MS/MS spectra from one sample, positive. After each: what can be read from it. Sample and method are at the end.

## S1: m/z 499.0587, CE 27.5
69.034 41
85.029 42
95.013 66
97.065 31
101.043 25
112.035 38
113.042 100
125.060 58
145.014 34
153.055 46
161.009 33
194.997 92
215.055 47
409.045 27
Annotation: Fragments with one fitting formula: 153.055 C8H9O3+, 125.060 C7H9O2+, 97.065 C6H9O+, 95.013 C5H3O2+. No confident formula. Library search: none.

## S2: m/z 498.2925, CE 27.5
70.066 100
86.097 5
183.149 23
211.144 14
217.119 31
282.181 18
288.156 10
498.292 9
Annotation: Likely formula C23H39N5O7 ([M+H]+, ion C23H40N5O7+). (p = 0.82).
Annotated peaks: m/z 70.066 C4H8N+; m/z 86.097 C5H12N+; m/z 183.149 C10H19N2O+; m/z 211.144 C11H19N2O2+; m/z 217.119 C9H17N2O4+; m/z 282.181 C14H24N3O3+; m/z 288.156 C12H22N3O5+; m/z 498.292 C23H40N5O7+ precursor

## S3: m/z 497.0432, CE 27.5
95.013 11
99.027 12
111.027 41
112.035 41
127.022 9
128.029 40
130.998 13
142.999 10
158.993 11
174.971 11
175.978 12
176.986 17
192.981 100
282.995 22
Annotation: Fragments with one fitting formula: 95.013 C5H3O2+. No confident formula. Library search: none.

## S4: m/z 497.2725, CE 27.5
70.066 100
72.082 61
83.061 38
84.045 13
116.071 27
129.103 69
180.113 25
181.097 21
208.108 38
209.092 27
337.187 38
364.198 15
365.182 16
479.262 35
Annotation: Ion formula probably C22H37N6O7+. (p = 0.60).
Annotated peaks: m/z 70.066 C4H8N+; m/z 72.082 C4H10N+; m/z 83.061 C4H7N2+; m/z 84.045 C4H6NO+; m/z 116.071 C5H10NO2+; m/z 129.103 C6H13N2O+; m/z 180.113 C9H14N3O+; m/z 181.097 C9H13N2O2+; m/z 208.108 C10H14N3O2+; m/z 209.092 C10H13N2O3+; m/z 337.187 C16H25N4O4+; m/z 364.198 C17H26N5O4+; m/z 365.182 C17H25N4O5+; m/z 479.262 C22H35N6O6+ loss of H2O

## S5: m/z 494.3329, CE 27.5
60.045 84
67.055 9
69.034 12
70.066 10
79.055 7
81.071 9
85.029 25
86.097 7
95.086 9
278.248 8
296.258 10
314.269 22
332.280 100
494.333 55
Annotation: Precursor loses C6H10O5 to 332.280. Fragments with one fitting formula: 95.086 C7H11+. No confident formula. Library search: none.

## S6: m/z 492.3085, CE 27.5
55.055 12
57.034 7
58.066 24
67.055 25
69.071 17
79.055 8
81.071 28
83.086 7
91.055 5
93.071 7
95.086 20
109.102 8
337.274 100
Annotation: Likely formula C24H46NO7P ([M+H]+, ion C24H47NO7P+). Likely class: Glycerophospholipids. (p = 0.82).
Chance of each structure for C24H46NO7P [M+H]+: 0.09 CCCCCC=CCC=CCCCCCCCC(=O)OC(CO)COP(=O)(O)OCCNC (in silico); 0.06 CCCCCC=CCC=CCCCCCCCC(=O)OCC(O)COP(=O)(O)OCCNC (in silico); 0.85 other
Annotated peaks: m/z 55.055 C4H7+; m/z 57.034 C3H5O+; m/z 58.066 C3H8N+; m/z 67.055 C5H7+; m/z 69.071 C5H9+; m/z 79.055 C6H7+; m/z 81.071 C6H9+; m/z 83.086 C6H11+; m/z 91.055 C7H7+; m/z 93.071 C7H9+; m/z 95.086 C7H11+; m/z 109.102 C8H13+; m/z 337.274 C21H37O3+

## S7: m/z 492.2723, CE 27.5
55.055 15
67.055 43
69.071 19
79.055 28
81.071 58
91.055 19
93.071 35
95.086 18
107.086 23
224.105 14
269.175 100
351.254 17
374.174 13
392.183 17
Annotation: Precursor loses C2H8NO4P to 351.254. Fragments with one fitting formula: 107.086 C8H11+, 95.086 C7H11+. No confident formula. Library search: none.

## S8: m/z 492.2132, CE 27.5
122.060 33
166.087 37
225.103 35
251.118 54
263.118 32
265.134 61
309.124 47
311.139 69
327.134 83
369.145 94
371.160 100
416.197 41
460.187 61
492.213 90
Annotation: Likely formula C27H29N3O6 ([M+H]+, ion C27H30N3O6+). (p = 0.79).
Annotated peaks: m/z 122.060 C7H8NO+; m/z 166.087 C9H12NO2+; m/z 225.103 C14H13N2O+; m/z 251.118 C16H15N2O+; m/z 263.118 C17H15N2O+; m/z 265.134 C17H17N2O+; m/z 309.124 C18H17N2O3+; m/z 311.139 C18H19N2O3+; m/z 327.134 C18H19N2O4+; m/z 369.145 C20H21N2O5+; m/z 371.160 C20H23N2O5+; m/z 416.197 C25H26N3O3+ loss of C2H4O3; m/z 460.187 C26H26N3O5+ loss of CH4O; m/z 492.213 C27H30N3O6+ precursor

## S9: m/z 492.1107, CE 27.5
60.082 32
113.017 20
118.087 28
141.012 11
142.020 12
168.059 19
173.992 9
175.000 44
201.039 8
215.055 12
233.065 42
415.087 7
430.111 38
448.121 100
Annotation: Precursor loses CO2 to 448.121. Fragments with one fitting formula: 118.087 C5H12NO2+. Tentative formulas, best first: C18H26N3O9S2+ (score 0.28, explains 87%). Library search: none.

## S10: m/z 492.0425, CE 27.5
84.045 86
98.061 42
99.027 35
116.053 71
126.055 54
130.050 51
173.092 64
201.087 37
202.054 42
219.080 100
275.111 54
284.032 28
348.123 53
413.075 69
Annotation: Fragments with one fitting formula: 173.092 C7H13N2O3+, 130.050 C5H8NO3+, 126.055 C6H8NO2+, 98.061 C5H8NO+. No confident formula. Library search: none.

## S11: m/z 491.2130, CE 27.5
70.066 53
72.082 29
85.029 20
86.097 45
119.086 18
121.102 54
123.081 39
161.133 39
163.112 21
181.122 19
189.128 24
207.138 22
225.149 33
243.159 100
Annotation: Fragments with one fitting formula: 163.112 C11H15O+, 161.133 C12H17+, 123.081 C8H11O+, 121.102 C9H13+, 119.086 C9H11+. No confident formula. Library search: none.

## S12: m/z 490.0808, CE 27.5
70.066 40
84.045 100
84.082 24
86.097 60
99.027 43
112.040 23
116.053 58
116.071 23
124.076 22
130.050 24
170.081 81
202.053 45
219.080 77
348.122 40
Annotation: Fragments with one fitting formula: 170.081 C8H12NO3+, 130.050 C5H8NO3+, 124.076 C7H10NO+, 116.071 C5H10NO2+, 112.040 C5H6NO2+. No confident formula. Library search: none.

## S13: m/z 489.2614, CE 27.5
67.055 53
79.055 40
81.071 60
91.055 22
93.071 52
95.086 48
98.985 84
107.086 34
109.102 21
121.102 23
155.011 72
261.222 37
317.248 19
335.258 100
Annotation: Ion formula probably C24H42O8P+. (p = 0.52).
Annotated peaks: m/z 67.055 C5H7+; m/z 79.055 C6H7+; m/z 81.071 C6H9+; m/z 91.055 C7H7+; m/z 93.071 C7H9+; m/z 95.086 C7H11+; m/z 98.985 H4O4P+; m/z 107.086 C8H11+; m/z 109.102 C8H13+; m/z 121.102 C9H13+; m/z 155.011 C3H8O5P+; m/z 261.222 C18H29O+; m/z 317.248 C21H33O2+; m/z 335.258 C21H35O3+

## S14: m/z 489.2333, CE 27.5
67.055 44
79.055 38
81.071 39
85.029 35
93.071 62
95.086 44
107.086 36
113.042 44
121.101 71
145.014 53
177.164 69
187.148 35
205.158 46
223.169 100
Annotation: Likely formula C23H36O11 ([M+H]+, ion C23H37O11+). (p = 0.80).
Annotated peaks: m/z 67.055 C5H7+; m/z 79.055 C6H7+; m/z 81.071 C6H9+; m/z 85.029 C4H5O2+; m/z 93.071 C7H9+; m/z 95.086 C7H11+; m/z 107.086 C8H11+; m/z 121.101 C9H13+; m/z 145.014 C5H5O5+; m/z 177.164 C13H21+; m/z 187.148 C14H19+; m/z 205.158 C14H21O+; m/z 223.169 C14H23O2+

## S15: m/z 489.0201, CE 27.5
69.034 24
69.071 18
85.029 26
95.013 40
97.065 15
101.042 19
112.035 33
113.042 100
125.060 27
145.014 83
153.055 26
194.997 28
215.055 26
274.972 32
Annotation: Fragments with one fitting formula: 153.055 C8H9O3+, 125.060 C7H9O2+, 97.065 C6H9O+. No confident formula. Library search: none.

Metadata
Organism listed for the study: Allium macrostemon
MS platform: Q Exactive
Project: Reference metabolome of Allium macrostemon, several tissues, redundant spectra removed
